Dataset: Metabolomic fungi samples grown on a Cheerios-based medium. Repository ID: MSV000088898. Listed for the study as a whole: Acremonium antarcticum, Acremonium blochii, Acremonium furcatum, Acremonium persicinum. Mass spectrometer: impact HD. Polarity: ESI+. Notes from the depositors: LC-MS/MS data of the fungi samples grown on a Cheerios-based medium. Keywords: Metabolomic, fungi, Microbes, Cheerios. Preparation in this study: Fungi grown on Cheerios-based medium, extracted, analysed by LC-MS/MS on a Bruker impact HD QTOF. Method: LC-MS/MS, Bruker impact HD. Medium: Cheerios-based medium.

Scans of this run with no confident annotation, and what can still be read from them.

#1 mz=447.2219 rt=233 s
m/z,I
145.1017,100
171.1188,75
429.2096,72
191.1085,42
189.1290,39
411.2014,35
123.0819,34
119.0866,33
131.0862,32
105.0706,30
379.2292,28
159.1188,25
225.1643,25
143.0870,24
Losses from the precursor: 2 H2O to 411.2014. Formula candidates: C25H35O5S+ (100% of fragment height); C28H31O5+ (96% of fragment height). If C25H35O5S+: fragment formulas: 429.2096 C25H33O4S+, 411.2014 C25H31O3S+, 379.2292 C25H31O3+, 225.1643 C17H21+, 191.1085 C12H15O2+, 189.1290 C13H17O+, 171.1188 C13H15+, 159.1188 C12H15+, 145.1017 C11H13+, 143.0870 C11H11+, 131.0862 C10H11+, 123.0819 C8H11O+, 119.0866 C9H11+, 105.0706 C8H9+.

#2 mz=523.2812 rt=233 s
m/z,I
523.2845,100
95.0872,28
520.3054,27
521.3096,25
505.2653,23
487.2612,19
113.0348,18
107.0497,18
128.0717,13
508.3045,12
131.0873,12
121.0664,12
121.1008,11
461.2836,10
Losses from the precursor: 2 H2O to 487.2612. Low-mass fragments fit 131.0873 C10H11+, 121.0664 C8H9O+, 113.0348 C4H5N2O2+, 95.0872 C7H11+.

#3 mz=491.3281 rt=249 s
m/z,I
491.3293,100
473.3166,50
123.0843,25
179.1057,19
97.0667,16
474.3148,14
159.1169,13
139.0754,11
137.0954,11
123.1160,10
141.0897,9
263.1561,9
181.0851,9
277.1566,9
Losses from the precursor: H2O to 473.3166. Low-mass fragments fit 97.0667 C6H9O+.

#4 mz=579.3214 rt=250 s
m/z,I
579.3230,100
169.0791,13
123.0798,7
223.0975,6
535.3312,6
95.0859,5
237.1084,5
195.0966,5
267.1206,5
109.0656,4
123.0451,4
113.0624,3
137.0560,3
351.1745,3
Losses from the precursor: CO2 to 535.3312. Low-mass fragments fit 95.0859 C7H11+.

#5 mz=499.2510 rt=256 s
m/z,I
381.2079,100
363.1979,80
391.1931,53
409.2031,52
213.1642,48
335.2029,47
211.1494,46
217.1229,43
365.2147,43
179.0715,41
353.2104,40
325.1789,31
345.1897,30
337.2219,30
No annotation.

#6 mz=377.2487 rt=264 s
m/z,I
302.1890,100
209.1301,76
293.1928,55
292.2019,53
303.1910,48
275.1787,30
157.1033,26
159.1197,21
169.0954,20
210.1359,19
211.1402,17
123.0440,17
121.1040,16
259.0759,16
Low-mass fragments fit 157.1033 C12H13+.

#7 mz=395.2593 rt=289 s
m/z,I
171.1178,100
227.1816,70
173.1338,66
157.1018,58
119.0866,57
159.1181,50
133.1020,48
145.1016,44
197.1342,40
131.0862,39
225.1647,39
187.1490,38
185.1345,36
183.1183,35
Best ion formula, uncertain: C26H35O3+.
Peak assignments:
- 119.0866 C9H11+
- 131.0862 C10H11+
- 133.1020 C10H13+
- 145.1016 C11H13+
- 157.1018 C12H13+
- 159.1181 C12H15+
- 171.1178 C13H15+
- 173.1338 C13H17+
- 183.1183 C14H15+
- 185.1345 C14H17+
- 187.1490 C14H19+
- 197.1342 C15H17+
- 225.1647 C17H21+
- 227.1816 C17H23+

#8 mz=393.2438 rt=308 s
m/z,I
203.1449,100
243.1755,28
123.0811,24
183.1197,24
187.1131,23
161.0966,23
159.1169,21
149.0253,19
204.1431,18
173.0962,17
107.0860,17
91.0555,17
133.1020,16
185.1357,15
Low-mass fragments fit 133.1020 C10H13+, 107.0860 C8H11+, 91.0555 C7H7+. Commonly read as 91.0555 (benzyl or tropylium), though other structures fit.
